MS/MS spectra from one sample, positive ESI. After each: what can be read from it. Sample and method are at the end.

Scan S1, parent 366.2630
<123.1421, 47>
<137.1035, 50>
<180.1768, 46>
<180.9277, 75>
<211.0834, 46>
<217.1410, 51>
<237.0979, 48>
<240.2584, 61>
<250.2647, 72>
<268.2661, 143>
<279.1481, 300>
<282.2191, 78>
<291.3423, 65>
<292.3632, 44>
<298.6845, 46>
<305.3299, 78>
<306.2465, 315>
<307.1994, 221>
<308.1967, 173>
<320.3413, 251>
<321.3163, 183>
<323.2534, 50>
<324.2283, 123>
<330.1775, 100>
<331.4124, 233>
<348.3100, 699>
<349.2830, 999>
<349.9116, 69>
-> Tentative composition C21H36NO4+. Much of the strong signal is not assigned to this ion. Observed at 29.8 min.

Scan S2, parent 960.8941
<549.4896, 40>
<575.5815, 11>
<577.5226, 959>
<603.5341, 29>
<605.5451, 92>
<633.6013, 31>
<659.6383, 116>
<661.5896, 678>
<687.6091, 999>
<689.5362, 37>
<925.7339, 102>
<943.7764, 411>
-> Composition C61H118NO6+; not identified further. Much of the strong signal is not assigned to this ion. Observed at 29.8 min.

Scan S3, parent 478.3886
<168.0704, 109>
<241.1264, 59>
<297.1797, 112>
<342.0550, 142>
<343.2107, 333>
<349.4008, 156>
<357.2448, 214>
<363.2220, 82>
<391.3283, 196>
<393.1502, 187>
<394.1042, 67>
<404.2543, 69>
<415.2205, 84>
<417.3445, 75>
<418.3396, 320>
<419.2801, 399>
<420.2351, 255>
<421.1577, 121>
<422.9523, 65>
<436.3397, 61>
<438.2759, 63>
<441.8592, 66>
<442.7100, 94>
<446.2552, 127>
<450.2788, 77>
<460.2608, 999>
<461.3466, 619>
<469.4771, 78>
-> Tentative composition C29H52NO4+. Much of the strong signal is not assigned to this ion. Observed at 29.8 min.

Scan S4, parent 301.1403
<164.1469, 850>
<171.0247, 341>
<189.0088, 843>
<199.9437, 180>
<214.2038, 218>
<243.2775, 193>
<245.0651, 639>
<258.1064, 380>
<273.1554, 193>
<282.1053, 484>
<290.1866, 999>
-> Tentative composition C16H22NaO4+. This scan alone may not settle the call. Much of the strong signal is not assigned to this ion. Observed at 29.9 min.

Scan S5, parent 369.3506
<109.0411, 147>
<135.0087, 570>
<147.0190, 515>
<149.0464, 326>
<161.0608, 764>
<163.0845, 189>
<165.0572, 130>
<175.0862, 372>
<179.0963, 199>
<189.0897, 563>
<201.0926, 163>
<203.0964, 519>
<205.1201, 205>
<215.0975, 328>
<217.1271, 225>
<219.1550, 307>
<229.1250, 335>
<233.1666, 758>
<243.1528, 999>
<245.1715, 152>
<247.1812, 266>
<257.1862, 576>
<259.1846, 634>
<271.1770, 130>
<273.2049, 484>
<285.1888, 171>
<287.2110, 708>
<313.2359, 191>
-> Composition C27H45+; not identified further. This scan alone may not settle the call. Much of the strong signal is not assigned to this ion. Observed at 29.9 min.

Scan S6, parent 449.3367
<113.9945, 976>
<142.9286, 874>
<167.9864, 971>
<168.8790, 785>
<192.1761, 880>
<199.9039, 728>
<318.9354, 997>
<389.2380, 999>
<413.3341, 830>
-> Tentative composition C26H45N2O4+. This scan alone may not settle the call. Observed at 29.9 min.

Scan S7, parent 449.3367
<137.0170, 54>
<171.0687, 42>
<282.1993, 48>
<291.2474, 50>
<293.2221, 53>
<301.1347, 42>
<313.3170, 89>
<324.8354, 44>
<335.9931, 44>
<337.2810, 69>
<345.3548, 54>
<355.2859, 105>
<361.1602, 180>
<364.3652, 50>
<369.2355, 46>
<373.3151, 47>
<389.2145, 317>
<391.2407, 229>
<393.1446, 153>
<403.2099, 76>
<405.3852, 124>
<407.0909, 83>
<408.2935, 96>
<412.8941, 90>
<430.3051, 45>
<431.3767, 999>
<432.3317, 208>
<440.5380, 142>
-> Tentative composition C26H45N2O4+. This scan alone may not settle the call. Much of the strong signal is not assigned to this ion. Observed at 29.9 min.

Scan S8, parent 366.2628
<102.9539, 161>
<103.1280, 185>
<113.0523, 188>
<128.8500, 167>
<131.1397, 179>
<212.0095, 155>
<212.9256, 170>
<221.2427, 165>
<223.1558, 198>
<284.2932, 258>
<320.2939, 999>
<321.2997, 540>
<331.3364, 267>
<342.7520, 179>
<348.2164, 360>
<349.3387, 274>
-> Tentative composition C21H36NO4+. This scan alone may not settle the call. Observed at 29.9 min.

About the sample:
Species: Homo sapiens
Acquired on: LTQ Velos ETD
Clinical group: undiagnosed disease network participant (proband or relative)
Method: LC-MS/MS lipidomics positive mode
Material: blood plasma
Project: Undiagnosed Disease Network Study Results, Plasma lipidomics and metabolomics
